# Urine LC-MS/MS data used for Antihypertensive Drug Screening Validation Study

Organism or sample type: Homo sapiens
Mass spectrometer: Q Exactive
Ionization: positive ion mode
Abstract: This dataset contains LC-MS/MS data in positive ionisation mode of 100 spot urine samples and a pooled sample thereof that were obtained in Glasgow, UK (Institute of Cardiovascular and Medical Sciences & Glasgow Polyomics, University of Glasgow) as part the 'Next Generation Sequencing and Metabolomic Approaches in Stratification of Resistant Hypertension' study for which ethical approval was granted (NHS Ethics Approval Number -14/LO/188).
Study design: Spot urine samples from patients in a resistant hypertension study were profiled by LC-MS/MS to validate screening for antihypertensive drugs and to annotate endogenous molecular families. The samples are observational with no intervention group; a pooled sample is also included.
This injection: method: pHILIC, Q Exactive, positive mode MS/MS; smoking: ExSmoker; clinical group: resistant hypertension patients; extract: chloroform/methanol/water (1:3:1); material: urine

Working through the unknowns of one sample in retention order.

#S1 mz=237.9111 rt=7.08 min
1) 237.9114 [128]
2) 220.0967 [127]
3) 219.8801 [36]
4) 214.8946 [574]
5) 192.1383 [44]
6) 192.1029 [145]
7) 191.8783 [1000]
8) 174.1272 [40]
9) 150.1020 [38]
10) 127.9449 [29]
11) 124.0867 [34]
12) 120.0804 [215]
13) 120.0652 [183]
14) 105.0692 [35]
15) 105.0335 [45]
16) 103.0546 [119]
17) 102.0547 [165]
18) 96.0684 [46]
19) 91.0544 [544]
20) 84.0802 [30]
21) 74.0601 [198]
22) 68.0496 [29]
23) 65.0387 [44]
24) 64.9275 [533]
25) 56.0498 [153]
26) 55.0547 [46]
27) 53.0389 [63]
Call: Reads as inorganic or metal-containing ion. This scan alone may not settle the call.

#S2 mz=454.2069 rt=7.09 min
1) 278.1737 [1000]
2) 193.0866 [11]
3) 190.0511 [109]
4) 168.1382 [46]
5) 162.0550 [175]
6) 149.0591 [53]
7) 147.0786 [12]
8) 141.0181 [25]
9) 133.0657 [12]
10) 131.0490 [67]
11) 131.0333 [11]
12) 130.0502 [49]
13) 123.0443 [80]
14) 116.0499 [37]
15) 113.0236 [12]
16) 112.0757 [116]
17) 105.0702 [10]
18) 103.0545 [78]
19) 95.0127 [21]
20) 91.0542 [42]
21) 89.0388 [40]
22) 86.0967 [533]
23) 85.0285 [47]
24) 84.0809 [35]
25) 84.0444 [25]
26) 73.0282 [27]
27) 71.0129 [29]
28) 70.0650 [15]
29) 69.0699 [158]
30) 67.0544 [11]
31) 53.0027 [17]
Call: Low-mass fragments fit 123.0443 C7H7O2+, 112.0757 C6H10NO+, 103.0545 C8H7+, 86.0967 C5H12N+, 69.0699 C5H9+. No formula scored well. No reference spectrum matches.

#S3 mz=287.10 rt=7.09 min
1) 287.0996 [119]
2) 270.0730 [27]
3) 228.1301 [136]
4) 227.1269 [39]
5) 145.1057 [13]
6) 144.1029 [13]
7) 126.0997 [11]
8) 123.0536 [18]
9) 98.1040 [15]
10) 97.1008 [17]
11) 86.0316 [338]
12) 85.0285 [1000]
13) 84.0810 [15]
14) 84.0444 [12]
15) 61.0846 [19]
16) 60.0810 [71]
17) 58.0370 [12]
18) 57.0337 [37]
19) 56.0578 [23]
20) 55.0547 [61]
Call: Low-mass fragments fit 85.0285 C4H5O2+, 60.0810 C3H10N+, 55.0547 C4H7+. No formula scored well. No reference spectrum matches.

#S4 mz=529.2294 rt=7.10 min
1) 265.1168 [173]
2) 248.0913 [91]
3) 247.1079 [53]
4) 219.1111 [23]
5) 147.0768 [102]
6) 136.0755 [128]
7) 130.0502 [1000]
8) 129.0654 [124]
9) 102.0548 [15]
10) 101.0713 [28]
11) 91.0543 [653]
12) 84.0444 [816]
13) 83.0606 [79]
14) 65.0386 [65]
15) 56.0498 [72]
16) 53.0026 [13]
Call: Low-mass fragments fit 147.0768 C5H11N2O3+, 136.0755 C8H10NO+, 130.0502 C5H8NO3+, 129.0654 C5H9N2O2+, 91.0543 C7H7+, 84.0444 C4H6NO+, 83.0606 C4H7N2+, 65.0386 C5H5+, 56.0498 C3H6N+. No formula scored well. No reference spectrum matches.

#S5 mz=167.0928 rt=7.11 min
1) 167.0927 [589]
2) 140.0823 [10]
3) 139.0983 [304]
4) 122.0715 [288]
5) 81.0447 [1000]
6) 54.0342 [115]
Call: Low-mass fragments fit 122.0715 C6H8N3+, 81.0447 C4H5N2+, 54.0342 C3H4N+. No formula scored well. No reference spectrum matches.

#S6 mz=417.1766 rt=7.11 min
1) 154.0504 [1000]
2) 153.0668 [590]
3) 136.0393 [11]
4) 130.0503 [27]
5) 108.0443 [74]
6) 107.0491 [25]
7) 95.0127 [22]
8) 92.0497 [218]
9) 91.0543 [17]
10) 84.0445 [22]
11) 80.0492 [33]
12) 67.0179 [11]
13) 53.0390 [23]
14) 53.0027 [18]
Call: Low-mass fragments fit 154.0504 C7H8NO3+, 108.0443 C6H6NO+, 92.0497 C6H6N+. No formula scored well. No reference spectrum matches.

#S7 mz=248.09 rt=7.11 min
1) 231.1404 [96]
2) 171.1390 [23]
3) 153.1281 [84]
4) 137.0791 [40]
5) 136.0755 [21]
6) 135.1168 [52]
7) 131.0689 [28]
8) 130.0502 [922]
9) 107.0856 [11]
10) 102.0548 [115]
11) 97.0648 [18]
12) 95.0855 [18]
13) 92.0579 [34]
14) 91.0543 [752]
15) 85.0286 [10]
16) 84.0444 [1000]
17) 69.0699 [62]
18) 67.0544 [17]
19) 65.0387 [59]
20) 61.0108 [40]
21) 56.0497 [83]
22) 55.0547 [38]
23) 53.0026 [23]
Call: Low-mass fragments fit 130.0502 C5H8NO3+, 102.0548 C4H8NO2+, 91.0543 C7H7+, 84.0444 C4H6NO+, 69.0699 C5H9+, 65.0387 C5H5+, 56.0497 C3H6N+. No formula scored well. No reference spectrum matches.

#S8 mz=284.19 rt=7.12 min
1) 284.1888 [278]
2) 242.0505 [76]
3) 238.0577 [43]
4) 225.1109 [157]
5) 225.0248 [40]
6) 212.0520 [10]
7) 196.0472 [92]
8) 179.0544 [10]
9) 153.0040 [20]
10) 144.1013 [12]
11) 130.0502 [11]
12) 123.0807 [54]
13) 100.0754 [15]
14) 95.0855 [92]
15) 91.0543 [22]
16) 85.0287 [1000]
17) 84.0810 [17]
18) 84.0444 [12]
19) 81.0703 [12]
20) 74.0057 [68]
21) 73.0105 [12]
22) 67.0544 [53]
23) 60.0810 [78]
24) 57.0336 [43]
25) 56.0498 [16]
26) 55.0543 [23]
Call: Low-mass fragments fit 95.0855 C7H11+, 67.0544 C5H7+, 60.0810 C3H10N+. No formula scored well. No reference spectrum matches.

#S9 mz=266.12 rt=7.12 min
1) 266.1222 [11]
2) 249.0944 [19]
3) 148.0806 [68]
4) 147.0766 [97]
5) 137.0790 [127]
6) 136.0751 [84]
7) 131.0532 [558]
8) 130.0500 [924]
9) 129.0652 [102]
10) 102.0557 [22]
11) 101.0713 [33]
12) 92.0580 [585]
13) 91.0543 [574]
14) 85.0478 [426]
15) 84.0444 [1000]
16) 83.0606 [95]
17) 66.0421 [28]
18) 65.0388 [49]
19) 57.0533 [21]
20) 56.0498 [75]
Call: Low-mass fragments fit 91.0543 C7H7+, 84.0444 C4H6NO+, 56.0498 C3H6N+. No formula scored well. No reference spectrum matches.

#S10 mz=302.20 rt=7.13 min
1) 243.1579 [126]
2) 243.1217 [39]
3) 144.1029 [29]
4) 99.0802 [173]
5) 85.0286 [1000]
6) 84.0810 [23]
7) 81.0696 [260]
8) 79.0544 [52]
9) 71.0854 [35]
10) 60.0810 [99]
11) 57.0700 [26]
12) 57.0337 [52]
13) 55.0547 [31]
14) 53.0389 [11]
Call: Low-mass fragments fit 99.0802 C6H11O+, 85.0286 C4H5O2+, 81.0696 C6H9+, 79.0544 C6H7+, 60.0810 C3H10N+, 57.0337 C3H5O+. No formula scored well. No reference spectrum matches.

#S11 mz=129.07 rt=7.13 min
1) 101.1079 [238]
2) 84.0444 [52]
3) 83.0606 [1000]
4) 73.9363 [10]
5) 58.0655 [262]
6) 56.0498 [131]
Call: No formula scored well. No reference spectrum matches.

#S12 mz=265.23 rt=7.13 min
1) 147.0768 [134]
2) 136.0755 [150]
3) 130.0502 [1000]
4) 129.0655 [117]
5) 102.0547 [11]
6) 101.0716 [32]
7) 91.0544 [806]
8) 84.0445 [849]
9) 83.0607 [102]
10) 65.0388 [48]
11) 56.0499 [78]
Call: Low-mass fragments fit 56.0499 C3H6N+. No formula scored well. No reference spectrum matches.

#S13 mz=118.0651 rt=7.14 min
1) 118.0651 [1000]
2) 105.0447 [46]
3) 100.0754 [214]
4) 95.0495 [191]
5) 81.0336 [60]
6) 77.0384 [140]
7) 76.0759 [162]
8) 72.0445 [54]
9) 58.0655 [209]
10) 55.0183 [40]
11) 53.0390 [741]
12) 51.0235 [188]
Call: Low-mass fragments fit 77.0384 C6H5+, 51.0235 C4H3+. No formula scored well. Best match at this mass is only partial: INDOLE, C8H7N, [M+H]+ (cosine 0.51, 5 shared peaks).

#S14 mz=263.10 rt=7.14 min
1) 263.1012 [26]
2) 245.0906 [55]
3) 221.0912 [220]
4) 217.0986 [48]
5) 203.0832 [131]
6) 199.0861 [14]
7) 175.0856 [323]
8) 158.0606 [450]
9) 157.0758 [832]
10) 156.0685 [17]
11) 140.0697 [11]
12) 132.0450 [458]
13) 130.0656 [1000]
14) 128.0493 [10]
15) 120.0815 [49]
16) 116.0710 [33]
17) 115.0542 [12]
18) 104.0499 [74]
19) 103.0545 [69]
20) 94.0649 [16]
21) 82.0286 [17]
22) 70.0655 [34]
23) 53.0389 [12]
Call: Low-mass fragments fit 104.0499 C7H6N+, 103.0545 C8H7+. No formula scored well. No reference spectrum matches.

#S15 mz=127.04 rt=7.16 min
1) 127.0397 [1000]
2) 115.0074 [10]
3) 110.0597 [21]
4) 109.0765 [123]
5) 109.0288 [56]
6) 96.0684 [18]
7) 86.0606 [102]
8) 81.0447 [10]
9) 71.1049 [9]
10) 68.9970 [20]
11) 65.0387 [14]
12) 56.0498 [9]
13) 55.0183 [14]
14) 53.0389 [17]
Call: Low-mass fragments fit 109.0288 C6H5O2+, 65.0387 C5H5+, 55.0183 C3H3O+, 53.0389 C4H5+. No formula scored well. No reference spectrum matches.

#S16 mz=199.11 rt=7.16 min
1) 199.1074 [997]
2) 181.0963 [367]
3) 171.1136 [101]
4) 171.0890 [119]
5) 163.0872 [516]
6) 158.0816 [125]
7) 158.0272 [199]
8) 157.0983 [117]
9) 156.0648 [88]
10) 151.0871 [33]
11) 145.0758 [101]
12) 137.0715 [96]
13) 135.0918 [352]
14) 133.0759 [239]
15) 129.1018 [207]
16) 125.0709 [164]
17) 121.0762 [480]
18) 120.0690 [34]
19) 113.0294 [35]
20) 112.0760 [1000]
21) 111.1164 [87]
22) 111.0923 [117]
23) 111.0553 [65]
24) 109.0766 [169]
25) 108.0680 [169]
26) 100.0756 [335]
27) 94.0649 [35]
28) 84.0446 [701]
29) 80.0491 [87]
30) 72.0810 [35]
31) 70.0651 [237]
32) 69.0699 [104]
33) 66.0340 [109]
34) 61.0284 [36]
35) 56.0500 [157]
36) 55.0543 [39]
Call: Low-mass fragments fit 158.0816 C7H12NO3+, 145.0758 C9H9N2+, 137.0715 C7H9N2O+, 135.0918 C8H11N2+, 133.0759 C8H9N2+, 121.0762 C7H9N2+, 112.0760 C6H10NO+, 111.1164 C8H15+, 111.0923 C6H11N2+, 109.0766 C6H9N2+, 69.0699 C5H9+, 56.0500 C3H6N+. No formula scored well. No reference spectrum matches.
